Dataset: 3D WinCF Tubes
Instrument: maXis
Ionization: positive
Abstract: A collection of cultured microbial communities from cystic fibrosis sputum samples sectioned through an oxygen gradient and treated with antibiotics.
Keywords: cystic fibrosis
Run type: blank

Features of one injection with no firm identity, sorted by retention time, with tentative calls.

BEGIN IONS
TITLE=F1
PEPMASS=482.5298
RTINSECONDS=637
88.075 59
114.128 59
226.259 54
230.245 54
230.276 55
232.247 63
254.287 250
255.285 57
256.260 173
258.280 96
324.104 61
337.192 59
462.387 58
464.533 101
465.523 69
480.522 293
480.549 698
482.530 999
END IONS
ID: Tentative composition C32H68NO+. This scan alone may not settle the call.

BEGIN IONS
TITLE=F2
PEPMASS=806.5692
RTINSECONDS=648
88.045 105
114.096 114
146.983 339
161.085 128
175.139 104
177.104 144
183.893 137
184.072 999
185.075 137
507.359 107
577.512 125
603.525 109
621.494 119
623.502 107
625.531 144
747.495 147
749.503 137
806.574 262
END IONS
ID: Likely the lipid PC 38:6 (C46H80NO8P, [M+H]+). (p = 0.74).
Assigned peaks: 146.983 C4H4O4P+ | 507.359 C30H52O4P+ | 747.495 C43H72O8P+ | 749.503 C43H74O8P+ | 806.574 precursor

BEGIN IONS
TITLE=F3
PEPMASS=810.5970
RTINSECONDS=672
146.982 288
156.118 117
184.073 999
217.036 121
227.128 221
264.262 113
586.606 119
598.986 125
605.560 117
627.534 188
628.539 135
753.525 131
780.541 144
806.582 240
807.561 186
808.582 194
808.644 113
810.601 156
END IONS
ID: Tentative composition C44H86NNaO8P+. This ion alone may not settle the call. (p = 0.75).
Assigned peaks: 146.982 C2H5NaO4P+ | 227.128 C12H19O4+ | 810.601 precursor

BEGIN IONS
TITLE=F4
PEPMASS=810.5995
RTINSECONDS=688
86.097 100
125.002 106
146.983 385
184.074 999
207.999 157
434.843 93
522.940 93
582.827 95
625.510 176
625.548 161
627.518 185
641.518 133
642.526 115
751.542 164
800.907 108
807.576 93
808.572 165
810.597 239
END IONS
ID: Likely the lipid PC 38:4 (C46H84NO8P, [M+H]+). (p = 0.81).
Assigned peaks: 86.097 C5H12N+ | 146.983 C4H4O4P+ | 207.999 C5H7NO6P+ | 625.510 C34H74O7P+ | 810.597 precursor

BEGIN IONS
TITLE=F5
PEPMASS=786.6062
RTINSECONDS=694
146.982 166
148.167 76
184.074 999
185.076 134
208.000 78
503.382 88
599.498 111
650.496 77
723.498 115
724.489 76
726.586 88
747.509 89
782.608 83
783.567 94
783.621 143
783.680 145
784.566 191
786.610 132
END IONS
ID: The ion is C44H85NO8P+. This scan alone may not settle the call. (p = 0.93).
Assigned peaks: 503.382 C28H56O5P+

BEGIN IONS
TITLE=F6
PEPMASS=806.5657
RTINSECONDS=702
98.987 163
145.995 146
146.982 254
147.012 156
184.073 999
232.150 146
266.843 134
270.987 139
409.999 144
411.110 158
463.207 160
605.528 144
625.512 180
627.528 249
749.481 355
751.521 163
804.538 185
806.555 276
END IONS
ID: Tentatively the lipid PC 38:6 (C46H80NO8P, [M+H]+). (p = 0.64).
Assigned peaks: 751.521 C43H76O8P+

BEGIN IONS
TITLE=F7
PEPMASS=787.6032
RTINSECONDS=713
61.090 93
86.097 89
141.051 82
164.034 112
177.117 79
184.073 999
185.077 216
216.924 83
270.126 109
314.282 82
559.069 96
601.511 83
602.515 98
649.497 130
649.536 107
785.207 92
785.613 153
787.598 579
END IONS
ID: Tentative composition C43H84N2O8P+.
Assigned peaks: 86.097 C5H12N+ | 141.051 C2H9N2O5+ | 164.034 C8H6NO3+ | 314.282 C22H36N+ | 602.515 C38H68NO4+ | 787.598 precursor

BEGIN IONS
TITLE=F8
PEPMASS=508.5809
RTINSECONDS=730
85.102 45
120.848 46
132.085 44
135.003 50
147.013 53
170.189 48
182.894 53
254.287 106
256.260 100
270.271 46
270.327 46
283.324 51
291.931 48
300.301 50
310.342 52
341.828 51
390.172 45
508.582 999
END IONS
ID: Tentative composition C35H74N+. This scan alone may not settle the call.

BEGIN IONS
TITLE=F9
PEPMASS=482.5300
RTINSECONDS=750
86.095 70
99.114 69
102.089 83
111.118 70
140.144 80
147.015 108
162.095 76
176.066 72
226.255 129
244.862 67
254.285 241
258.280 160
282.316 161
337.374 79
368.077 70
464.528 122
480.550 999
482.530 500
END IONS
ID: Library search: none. No confident formula. Fragments with one fitting formula: 140.144 C9H18N+, 111.118 C8H15+, 86.095 C5H12N+.

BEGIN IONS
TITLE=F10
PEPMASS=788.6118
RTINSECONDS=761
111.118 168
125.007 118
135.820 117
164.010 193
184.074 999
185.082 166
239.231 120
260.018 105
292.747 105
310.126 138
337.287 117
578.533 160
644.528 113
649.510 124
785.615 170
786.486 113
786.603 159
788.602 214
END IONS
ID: Tentatively the lipid PC 36:1 (C44H86NO8P, [M+H]+). (p = 0.64).
Assigned peaks: 164.010 C4H7NO4P+ | 649.510 C36H74O7P+

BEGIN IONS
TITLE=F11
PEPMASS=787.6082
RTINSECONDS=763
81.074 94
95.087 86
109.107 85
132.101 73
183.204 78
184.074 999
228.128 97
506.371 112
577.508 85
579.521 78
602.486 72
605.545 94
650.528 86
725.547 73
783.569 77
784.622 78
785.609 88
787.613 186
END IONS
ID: Tentatively the lipid SM 42:6;O2 (C47H85N2O6P, [M+H-H2O]+). This scan alone may not settle the call. (p = 0.65).
Assigned peaks: 132.101 C6H14NO2+ | 506.371 C30H53NO3P+ | 602.486 C34H69NO5P+ | 787.613 precursor

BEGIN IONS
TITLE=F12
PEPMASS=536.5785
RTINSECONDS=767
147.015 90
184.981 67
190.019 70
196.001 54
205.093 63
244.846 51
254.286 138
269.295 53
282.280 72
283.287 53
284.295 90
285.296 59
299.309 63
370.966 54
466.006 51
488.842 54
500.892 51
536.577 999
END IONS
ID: Tentative composition C36H74NO+. This scan alone may not settle the call.
